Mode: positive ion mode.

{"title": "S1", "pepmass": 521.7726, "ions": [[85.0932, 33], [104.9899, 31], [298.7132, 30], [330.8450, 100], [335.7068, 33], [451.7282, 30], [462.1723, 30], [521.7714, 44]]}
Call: Likely inorganic or metal-containing ion. Estimated probability 0.65. RT 28.2 min. Collision energy 21.

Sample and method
Organism: Homo sapiens; human cytomegalovirus
Acquired on: Thermo Orbitrap Exploris 240
Study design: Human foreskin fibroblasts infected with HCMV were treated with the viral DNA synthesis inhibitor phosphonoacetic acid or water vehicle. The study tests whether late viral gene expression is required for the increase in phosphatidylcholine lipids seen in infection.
Sample: treatment: HCMV infection with vehicle (water); strain: primary human foreskin fibroblasts (HFF); material: cultured primary fibroblast cells; method: positive mode, reversed phase C18; time: 72 hours post infection
Project: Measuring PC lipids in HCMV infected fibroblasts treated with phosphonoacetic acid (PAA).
